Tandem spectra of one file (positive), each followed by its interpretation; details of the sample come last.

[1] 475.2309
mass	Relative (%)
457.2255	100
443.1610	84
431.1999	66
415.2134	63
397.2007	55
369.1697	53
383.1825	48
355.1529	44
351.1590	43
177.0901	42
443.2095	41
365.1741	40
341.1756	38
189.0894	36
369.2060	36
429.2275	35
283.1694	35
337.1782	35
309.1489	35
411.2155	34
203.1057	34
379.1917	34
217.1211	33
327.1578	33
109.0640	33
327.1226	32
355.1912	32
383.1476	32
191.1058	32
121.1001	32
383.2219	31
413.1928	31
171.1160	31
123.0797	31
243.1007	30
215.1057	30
Ion formula C26H35O8+; adduct and structure open. Estimated probability 0.95. Retention time: 448 s.
Candidates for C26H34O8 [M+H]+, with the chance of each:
- Terretonin D, C=C1CC2C3(C)CCC(=O)C(C)(C)C3C(=O)C(O)C2(C)C2C(=O)OC(C)(C(=O)OC)C(=O)C12C 14%
- Terreustoxin E, C=C1CC2C3(C)CCC(=O)C(C)(C)C3C(=O)C(O)C2(C)C2(C(=O)OC)C(=O)C(C)OC(=O)C12C 9%
- none of these 77%
Annotated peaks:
- 109.0640: C7H9O+
- 121.1001: C9H13+
- 123.0797: C8H11O+
- 171.1160: C13H15+
- 177.0901: C11H13O2+
- 189.0894: C12H13O2+
- 191.1058: C12H15O2+
- 203.1057: C13H15O2+
- 215.1057: C14H15O2+
- 217.1211: C14H17O2+
- 243.1007: C15H15O3+
- 283.1694: C19H23O2+
- 327.1226: C19H19O5+
- 327.1578: C20H23O4+
- 337.1782: C22H25O3+
- 355.1529: C21H23O5+
- 365.1741: C23H25O4+
- 369.1697: C22H25O5+
- 369.2060: C23H29O4+
- 383.1825: C23H27O5+
- 397.2007: C24H29O5+
- 411.2155: C25H31O5+
- 413.1928: C24H29O6+

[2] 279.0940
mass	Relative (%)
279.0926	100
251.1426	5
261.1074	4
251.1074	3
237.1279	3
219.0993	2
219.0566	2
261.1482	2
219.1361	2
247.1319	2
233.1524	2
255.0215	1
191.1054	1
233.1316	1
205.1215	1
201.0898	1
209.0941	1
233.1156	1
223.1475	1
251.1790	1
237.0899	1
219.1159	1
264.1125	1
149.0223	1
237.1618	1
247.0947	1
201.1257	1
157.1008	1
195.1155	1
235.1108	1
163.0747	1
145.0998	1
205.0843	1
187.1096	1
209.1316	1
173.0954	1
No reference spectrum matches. No formula scored well. Retention time: 450 s.

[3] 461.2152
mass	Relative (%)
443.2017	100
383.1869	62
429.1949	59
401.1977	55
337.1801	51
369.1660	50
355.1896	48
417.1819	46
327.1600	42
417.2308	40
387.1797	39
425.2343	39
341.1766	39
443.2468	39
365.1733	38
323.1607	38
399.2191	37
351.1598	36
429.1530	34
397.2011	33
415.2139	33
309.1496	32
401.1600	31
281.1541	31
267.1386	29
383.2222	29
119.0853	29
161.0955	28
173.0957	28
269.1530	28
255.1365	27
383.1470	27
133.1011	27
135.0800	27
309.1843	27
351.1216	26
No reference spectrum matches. No formula scored well. By mass alone: 135.0800 C9H11O+, 133.1011 C10H13+, 119.0853 C9H11+. Retention time: 453 s.

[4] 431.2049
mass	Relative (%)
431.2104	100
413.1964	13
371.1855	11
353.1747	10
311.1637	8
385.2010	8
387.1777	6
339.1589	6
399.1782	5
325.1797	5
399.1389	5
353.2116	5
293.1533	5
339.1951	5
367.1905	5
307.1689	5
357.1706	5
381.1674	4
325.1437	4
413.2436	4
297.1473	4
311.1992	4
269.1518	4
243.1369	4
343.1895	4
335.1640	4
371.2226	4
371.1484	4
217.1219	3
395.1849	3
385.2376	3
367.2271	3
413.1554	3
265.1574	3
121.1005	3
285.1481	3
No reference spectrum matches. No formula scored well. Precursor loses CH4O to 399.1782, C6H10O4 to 285.1481, C6H10O5 to 269.1518. By mass alone: 121.1005 C9H13+. Retention time: 456 s.

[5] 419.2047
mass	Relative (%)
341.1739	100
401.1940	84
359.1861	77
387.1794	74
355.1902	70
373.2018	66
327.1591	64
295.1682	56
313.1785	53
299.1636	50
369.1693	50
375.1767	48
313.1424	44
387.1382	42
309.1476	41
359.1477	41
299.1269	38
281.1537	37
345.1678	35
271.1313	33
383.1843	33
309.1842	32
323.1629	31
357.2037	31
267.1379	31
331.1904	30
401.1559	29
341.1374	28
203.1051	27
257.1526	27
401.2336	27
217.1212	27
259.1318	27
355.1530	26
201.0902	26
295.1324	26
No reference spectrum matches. No formula scored well. Precursor loses H2O to 401.1940, C6H10O5 to 257.1526. Retention time: 458 s.

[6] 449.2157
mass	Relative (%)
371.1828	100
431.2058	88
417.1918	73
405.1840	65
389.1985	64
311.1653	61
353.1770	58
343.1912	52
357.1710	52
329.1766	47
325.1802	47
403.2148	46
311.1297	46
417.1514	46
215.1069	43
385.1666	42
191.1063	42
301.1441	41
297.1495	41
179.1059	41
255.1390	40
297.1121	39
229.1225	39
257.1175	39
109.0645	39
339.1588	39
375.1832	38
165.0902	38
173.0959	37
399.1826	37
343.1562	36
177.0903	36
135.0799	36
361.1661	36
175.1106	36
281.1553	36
Ion formula C24H33O8+; adduct and structure open. Retention time: 464 s.

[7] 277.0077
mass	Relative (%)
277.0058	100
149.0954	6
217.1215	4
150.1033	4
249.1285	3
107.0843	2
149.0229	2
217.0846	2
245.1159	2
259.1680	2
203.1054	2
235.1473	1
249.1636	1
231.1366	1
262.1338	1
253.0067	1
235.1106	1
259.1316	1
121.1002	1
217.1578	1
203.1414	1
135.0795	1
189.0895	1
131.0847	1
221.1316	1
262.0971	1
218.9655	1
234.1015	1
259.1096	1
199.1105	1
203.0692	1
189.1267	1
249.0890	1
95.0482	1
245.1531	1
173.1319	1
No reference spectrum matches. No formula scored well. Retention time: 487 s.

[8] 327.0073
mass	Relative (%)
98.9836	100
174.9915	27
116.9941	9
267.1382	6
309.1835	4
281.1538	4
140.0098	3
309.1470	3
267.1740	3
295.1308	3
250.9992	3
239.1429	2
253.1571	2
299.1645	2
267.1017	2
Likely formula C9H18Cl3O4P ([M+H]+, ion C9H19Cl3O4P+). Estimated probability 0.71. Retention time: 495 s.

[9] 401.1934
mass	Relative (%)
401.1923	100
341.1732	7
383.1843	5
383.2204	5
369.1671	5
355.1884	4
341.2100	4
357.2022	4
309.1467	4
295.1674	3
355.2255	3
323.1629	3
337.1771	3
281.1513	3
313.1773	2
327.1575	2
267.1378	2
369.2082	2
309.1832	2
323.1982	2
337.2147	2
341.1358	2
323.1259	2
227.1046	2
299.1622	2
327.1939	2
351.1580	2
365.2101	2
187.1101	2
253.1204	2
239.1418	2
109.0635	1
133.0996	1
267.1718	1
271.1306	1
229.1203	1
Likely metal adduct ion. Estimated probability 0.54. Retention time: 496 s.

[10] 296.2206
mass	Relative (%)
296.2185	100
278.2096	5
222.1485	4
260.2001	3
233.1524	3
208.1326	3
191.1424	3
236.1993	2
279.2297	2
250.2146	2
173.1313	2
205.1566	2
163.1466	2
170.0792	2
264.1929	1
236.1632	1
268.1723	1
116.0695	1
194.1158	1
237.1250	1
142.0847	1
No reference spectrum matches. Ranked ion formulas (unconfirmed): C17H30NO3+ (58% of fragment height). Top candidate: [M+H]+ of C17H29NO3. If C17H30NO3+: fragment formulas: 278.2096 C17H28NO2+, 260.2001 C17H26NO+, 250.2146 C16H28NO+, 236.1993 C15H26NO+, 236.1632 C14H22NO2+, 233.1524 C15H21O2+, 222.1485 C13H20NO2+, 208.1326 C12H18NO2+, 191.1424 C13H19O+, 163.1466 C12H19+, 142.0847 C7H12NO2+, 116.0695 C5H10NO2+. Precursor loses H2O to 278.2096, 2 H2O to 260.2001, CH2O2 to 250.2146, C2H4O2 to 236.1993. Retention time: 500 s.

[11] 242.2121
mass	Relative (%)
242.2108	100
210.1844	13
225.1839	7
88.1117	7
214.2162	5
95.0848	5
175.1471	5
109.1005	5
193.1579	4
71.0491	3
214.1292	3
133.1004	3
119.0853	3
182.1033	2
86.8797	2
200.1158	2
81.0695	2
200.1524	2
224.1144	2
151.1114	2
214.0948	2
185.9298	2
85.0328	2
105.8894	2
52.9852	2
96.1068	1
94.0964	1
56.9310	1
Best ion formula, uncertain: C14H28NO2+. This scan alone may not settle the call. Estimated probability 0.83. Retention time: 501 s.
Candidates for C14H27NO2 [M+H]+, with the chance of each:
- methyl (Z)-13-aminotridec-8-enoate, COC(=O)CCCCCCC=CCCCCN 12%
- none of these 88%
Annotated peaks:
- 71.0491: C4H7O+
- 81.0695: C6H9+
- 88.1117: C5H14N+
- 95.0848: C7H11+
- 109.1005: C8H13+
- 119.0853: C9H11+
- 133.1004: C10H13+
- 175.1471: C13H19+
- 193.1579: C13H21O+
- 210.1844: C13H24NO+
- 214.2162: C13H28NO+
- 225.1839: C14H25O2+
- 242.2108: precursor

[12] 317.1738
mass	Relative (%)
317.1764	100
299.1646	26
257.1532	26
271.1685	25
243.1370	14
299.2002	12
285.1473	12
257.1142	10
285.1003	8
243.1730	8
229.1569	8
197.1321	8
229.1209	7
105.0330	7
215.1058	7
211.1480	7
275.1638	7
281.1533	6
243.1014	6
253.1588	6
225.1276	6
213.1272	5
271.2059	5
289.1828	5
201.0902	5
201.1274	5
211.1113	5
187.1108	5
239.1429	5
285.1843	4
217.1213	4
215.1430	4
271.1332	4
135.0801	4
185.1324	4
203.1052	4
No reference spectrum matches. No formula scored well. Precursor loses CH4O to 285.1473, CH2O2 to 271.1685, C2H4O2 to 257.1532, C2H2O3 to 243.1730. By mass alone: 135.0801 C9H11O+. Retention time: 508 s.

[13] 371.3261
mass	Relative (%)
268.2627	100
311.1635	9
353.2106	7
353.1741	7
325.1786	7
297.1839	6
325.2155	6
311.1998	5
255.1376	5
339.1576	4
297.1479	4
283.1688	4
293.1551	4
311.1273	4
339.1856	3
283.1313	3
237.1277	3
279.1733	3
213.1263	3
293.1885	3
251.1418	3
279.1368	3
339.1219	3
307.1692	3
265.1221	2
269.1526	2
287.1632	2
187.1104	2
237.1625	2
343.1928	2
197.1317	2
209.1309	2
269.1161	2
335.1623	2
Ion formula C21H43N2O3+; adduct and structure open. This scan alone may not settle the call. Estimated probability 0.97. Retention time: 513 s.
Annotated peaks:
- 268.2627: C17H34NO+

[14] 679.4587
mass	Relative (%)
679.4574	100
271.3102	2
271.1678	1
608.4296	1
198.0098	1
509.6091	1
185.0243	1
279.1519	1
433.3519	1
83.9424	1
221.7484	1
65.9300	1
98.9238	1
Ion formula C33H68NaO12+; adduct and structure open. Another ion of the same compound would help confirm this. Retention time: 513 s.

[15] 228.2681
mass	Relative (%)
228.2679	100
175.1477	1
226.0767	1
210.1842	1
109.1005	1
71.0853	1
Best ion formula, uncertain: C15H34N+. Retention time: 517 s.

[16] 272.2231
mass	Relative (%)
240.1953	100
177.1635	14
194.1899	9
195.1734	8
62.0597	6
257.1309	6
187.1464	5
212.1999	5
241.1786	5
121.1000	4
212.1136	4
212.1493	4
Likely formula C15H29NO3 ([M+H]+, ion C15H30NO3+). Estimated probability 0.86. Retention time: 517 s.
Annotated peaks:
- 62.0597: C2H8NO+
- 121.1000: C9H13+
- 177.1635: C13H21+
- 194.1899: C13H24N+
- 195.1734: C13H23O+
- 212.1999: C13H26NO+
- 240.1953: C14H26NO2+
- 241.1786: C14H25O3+

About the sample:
Source given for the study: environmental samples
Mass spectrometer: Q Exactive
Material: deep seawater dissolved organic matter
Setting: Eastern Tropical North Pacific, deep water (>500 m)
Title: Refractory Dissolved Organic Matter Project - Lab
